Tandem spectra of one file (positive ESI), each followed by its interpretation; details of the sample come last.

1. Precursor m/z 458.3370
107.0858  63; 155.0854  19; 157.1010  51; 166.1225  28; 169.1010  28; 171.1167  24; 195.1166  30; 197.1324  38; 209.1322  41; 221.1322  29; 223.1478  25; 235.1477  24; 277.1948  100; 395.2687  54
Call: By mass alone: 171.1167 C13H15+, 169.1010 C13H13+, 157.1010 C12H13+, 155.0854 C12H11+, 107.0858 C8H11+. Ranked ion formulas (unconfirmed): C27H44N3O3+ (87% of fragment height). Retention 355 s.

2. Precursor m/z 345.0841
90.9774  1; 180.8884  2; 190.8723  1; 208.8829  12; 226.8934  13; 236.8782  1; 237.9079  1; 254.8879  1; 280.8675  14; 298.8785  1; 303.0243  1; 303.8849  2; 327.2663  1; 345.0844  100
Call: The ion is C18H14N2NaO4+. This ion alone may not settle the call. Retention 347 s.

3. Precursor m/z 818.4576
247.2951  5; 306.1127  7 (C19H16NO3+); 306.1440  8; 306.1725  11 (C20H22N2O+•); 306.2019  7 (C13H28N3O5+); 306.9044  5; 355.2614  24 (C22H36NaO2+); 356.2665  21 (C20H35N3NaO+); 373.2753  11 (C24H37O3+); 374.2771  5; 630.8726  5; 790.1654  5; 818.4566  100 (C44H65N3NaO10+ precursor)
Call: Ion formula probably C44H65N3NaO10+. This ion alone may not settle the call. Retention 357 s.

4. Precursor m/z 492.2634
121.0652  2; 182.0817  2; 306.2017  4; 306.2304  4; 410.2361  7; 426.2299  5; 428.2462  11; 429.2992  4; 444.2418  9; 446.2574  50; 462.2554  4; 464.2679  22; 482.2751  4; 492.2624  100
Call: Mass differences fit CO to 464.2679, CH2O2 to 446.2574. Retention 330 s.

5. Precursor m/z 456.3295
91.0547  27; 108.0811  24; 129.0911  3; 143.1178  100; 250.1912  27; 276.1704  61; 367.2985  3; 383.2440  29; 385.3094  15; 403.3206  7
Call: By mass alone: 143.1178 C7H15N2O+, 108.0811 C7H10N+, 91.0547 C7H7+. Retention 346 s.

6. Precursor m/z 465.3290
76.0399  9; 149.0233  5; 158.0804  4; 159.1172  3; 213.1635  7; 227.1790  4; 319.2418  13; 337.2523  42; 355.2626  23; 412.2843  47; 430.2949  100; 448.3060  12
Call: By mass alone: 76.0399 C2H6NO2+. Ranked ion formulas (unconfirmed): C24H46N2NaO5+ (65% of fragment height). Retention 373 s.

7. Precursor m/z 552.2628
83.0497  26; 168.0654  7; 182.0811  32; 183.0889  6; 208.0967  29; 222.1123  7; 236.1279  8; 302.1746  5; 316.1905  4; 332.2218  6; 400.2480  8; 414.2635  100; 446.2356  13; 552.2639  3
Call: Ranked ion formulas (unconfirmed): C28H42NO8S+ (100% of fragment height). Top candidate: [M+H]+ of C28H41NO8S. Assuming C28H42NO8S+: fragment formulas: 446.2356 C25H36NO4S+, 414.2635 C25H36NO4+, 400.2480 C24H34NO4+, 332.2218 C20H30NO3+, 302.1746 C18H24NO3+, 236.1279 C13H18NO3+, 222.1123 C12H16NO3+, 208.0967 C11H14NO3+, 182.0811 C9H12NO3+, 168.0654 C8H10NO3+, 83.0497 C5H7O+. Retention 374 s.

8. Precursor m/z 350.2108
84.0812  31 (C5H10N+); 90.9769  12; 126.0914  34 (C7H12NO+); 223.1118  8 (C16H15O+); 237.1271  100 (C17H17O+); 249.1633  7 (C19H21+); 257.8775  7; 273.1630  23 (C21H21+ loss of C2H7NO2); 275.1669  9; 285.8716  5; 290.1896  32 (C21H24N+ loss of C2H4O2); 291.1742  26 (C21H23O+ loss of C2H5NO); 308.2004  14 (C21H26NO+ loss of C2H2O); 350.2107  64 (C23H28NO2+ precursor)
Call: Ion formula probably C23H28NO2+. Retention 365 s.

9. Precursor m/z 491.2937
86.0606  100 (C4H8NO+); 107.0856  14 (C8H11+); 131.0855  20 (C10H11+); 143.1179  10 (C7H15N2O+); 157.1012  10 (C12H13+); 171.1167  11 (C13H15+); 184.1329  15 (C10H18NO2+); 197.1333  8 (C15H17+); 207.0833  26 (C12H15OS+); 209.1326  14; 221.1322  8; 277.1950  18; 306.1894  10 (C18H28NOS+); 354.2413  18
Call: Ion formula probably C27H43N2O4S+. Retention 334 s.

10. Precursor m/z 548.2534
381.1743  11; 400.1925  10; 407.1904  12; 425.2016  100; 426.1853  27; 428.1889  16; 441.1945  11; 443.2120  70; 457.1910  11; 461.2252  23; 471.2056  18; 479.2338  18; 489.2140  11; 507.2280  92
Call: Mass differences fit C3H9NO2 to 457.1910. Retention 329 s.

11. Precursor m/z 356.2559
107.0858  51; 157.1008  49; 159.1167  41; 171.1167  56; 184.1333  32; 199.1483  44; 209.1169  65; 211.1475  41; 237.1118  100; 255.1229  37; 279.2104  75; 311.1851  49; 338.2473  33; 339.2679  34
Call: By mass alone: 159.1167 C12H15+, 107.0858 C8H11+. Retention 372 s.

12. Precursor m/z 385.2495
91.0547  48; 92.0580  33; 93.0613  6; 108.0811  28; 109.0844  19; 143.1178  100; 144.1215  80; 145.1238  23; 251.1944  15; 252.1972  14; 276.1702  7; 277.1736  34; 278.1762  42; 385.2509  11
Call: By mass alone: 143.1178 C7H15N2O+, 108.0811 C7H10N+, 91.0547 C7H7+. Retention 343 s.

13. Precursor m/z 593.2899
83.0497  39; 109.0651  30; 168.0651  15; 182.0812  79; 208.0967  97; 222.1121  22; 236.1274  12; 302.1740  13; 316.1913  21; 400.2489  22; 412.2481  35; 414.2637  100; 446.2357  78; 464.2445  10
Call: By mass alone: 109.0651 C7H9O+, 83.0497 C5H7O+. Ranked ion formulas (unconfirmed): C30H45N2O8S+ (100% of fragment height). Retention 376 s.

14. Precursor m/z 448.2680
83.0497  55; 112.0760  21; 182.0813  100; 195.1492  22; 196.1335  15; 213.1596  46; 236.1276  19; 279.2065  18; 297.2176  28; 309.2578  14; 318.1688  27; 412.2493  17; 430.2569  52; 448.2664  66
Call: Mass differences fit H2O to 430.2569. By mass alone: 112.0760 C6H10NO+, 83.0497 C5H7O+. Retention 354 s.

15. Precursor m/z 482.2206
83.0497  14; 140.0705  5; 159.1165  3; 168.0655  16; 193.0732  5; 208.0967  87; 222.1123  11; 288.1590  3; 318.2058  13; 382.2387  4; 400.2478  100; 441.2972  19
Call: Ranked ion formulas (unconfirmed): C24H36NO7S+ (90% of fragment height). Assuming C24H36NO7S+: peaks explained: 400.2478 C24H34NO4+, 318.2058 C19H28NO3+, 222.1123 C12H16NO3+, 208.0967 C11H14NO3+, 168.0655 C8H10NO3+, 83.0497 C5H7O+. Retention 364 s.

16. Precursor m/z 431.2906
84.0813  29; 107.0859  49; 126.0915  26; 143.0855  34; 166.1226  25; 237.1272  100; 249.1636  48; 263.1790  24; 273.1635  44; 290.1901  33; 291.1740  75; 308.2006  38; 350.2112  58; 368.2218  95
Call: By mass alone: 166.1226 C10H16NO+, 143.0855 C11H11+, 126.0915 C7H12NO+, 107.0859 C8H11+, 84.0813 C5H10N+. Retention 367 s.

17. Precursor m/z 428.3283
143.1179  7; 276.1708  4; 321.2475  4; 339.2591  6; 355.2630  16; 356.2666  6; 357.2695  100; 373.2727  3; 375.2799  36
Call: By mass alone: 143.1179 C7H15N2O+. Ranked ion formulas (unconfirmed): C24H47NO3P+ (59% of fragment height). Retention 362 s.

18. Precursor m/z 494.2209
168.0654  4 (C8H10NO3+); 182.0811  37 (C9H12NO3+); 208.0966  9 (C11H14NO3+); 222.1124  3; 229.1583  3; 236.1277  3; 248.1276  3; 262.1434  12 (C15H20NO3+); 412.2480  100 (C25H34NO4+ loss of H2O3S)
Call: Ion formula probably C25H36NO7S+. This ion alone may not settle the call. Retention 377 s.

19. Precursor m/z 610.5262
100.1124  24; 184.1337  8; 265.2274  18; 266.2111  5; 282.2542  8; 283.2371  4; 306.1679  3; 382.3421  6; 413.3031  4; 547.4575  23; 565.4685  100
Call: Mass differences fit C2H7N to 565.4685. By mass alone: 100.1124 C6H14N+. Retention 332 s.

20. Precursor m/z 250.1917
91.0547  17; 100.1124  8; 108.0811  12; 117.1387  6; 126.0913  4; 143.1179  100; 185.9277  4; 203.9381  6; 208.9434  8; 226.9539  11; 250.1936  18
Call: Ranked ion formulas (unconfirmed): C14H24N3O+ (72% of fragment height). Top candidate: [M+H]+ of C14H23N3O. Assuming C14H24N3O+: assigned ions: 143.1179 C7H15N2O+, 126.0913 C7H12NO+, 117.1387 C6H17N2+, 108.0811 C7H10N+, 100.1124 C6H14N+, 91.0547 C7H7+. Retention 343 s.

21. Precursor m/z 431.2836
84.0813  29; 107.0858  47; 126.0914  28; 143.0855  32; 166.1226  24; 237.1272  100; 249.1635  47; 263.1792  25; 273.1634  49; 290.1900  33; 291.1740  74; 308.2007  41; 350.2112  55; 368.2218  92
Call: By mass alone: 166.1226 C10H16NO+, 143.0855 C11H11+, 126.0914 C7H12NO+, 107.0858 C8H11+, 84.0813 C5H10N+. Retention 364 s.

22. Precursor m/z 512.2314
119.0493  5 (C8H7O+); 163.1117  4 (C11H15O+); 168.0652  6 (C8H10NO3+); 182.0811  51 (C9H12NO3+); 183.0887  5; 208.0974  10 (C11H14NO3+); 220.0965  5 (C12H14NO3+); 222.1127  5 (C12H16NO3+); 234.1126  9 (C13H16NO3+); 262.1433  12 (C15H20NO3+); 412.2478  100 (C25H34NO4+ loss of H4O4S); 414.2618  4; 430.2560  4; 494.2201  12 (C25H36NO7S+ loss of H2O)
Call: Ion formula probably C25H38NO8S+. Retention 336 s.

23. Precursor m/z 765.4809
91.0547  30 (C7H7+); 108.0811  26 (C7H10N+); 117.1388  3; 126.0914  4; 143.1179  100 (C7H15N2O+); 250.1913  31 (C14H24N3O+); 276.1705  62 (C15H22N3O2+); 383.2439  44 (C22H31N4O2+)
Call: Tentatively 1-benzyl-3-[6-(benzylcarbamoylamino)hexyl]urea, O=C(NCCCCCCNC(=O)NCc1ccccc1)NCc1ccccc1 (C22H30N4O2, [2M+H]+). This ion alone may not settle the call. Retention 343 s.

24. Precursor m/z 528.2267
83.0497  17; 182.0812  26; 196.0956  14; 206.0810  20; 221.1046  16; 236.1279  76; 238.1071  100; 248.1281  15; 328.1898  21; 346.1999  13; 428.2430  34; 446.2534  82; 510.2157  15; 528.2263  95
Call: Mass differences fit H2O to 510.2157. By mass alone: 83.0497 C5H7O+. Ranked ion formulas (unconfirmed): C25H38NO9S+ (96% of fragment height). Retention 352 s.

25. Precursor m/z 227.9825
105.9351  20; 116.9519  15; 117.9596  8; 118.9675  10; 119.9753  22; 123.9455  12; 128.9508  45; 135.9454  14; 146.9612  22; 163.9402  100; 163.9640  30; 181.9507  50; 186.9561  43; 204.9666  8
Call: Likely inorganic or metal-containing ion. Retention 373 s.

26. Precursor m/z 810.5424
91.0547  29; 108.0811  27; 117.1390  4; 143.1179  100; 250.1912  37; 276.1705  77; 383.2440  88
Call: By mass alone: 143.1179 C7H15N2O+, 108.0811 C7H10N+, 91.0547 C7H7+. Retention 343 s.

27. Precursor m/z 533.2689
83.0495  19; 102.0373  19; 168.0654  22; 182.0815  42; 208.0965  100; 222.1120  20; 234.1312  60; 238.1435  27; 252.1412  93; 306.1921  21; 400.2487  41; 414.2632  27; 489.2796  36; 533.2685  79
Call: Mass differences fit CO2 to 489.2796. By mass alone: 168.0654 C8H10NO3+, 83.0495 C5H7O+. Ranked ion formulas (unconfirmed): C28H41N2O6S+ (96% of fragment height). Retention 336 s.

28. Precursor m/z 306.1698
130.0652  6 (C9H8N+); 131.0689  5; 168.0654  11 (C8H10NO3+); 182.0811  78 (C9H12NO3+); 183.0885  6; 189.0743  5; 208.0969  13 (C11H14NO3+ loss of C6H10O); 215.1187  5; 224.1244  19; 233.1295  24; 248.1279  4 (C14H18NO3+ loss of C3H6O); 264.1594  4 (C15H22NO3+ loss of C2H2O); 288.1588  4 (C17H22NO3+ loss of H2O); 306.1700  100 (C17H24NO4+ precursor)
Call: C17H24NO4+; most likely C17H23NO4 as [M+H]+. No structure assigned. Retention 360 s.

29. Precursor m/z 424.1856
81.0341  2 (C5H5O+); 150.0773  3; 272.1180  4 (C18H14N3+); 274.1335  7 (C18H16N3+); 290.1284  51 (C18H16N3O+); 332.1388  3 (C20H18N3O2+ loss of C3H8O3); 353.2476  2; 388.1656  2; 406.1759  11 (C23H24N3O4+ loss of H2O); 424.1862  100 (C23H26N3O5+ precursor)
Call: Ion formula probably C23H26N3O5+. Retention 345 s.

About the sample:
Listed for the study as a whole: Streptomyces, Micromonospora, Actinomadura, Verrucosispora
MS platform: Q Exactive
Strain: PTE-061
Extract: ethyl acetate
Medium: medium A1
Material: bacterial culture crude extract
Method: Q Exactive, C18, positive mode
Time: 7 days
Study: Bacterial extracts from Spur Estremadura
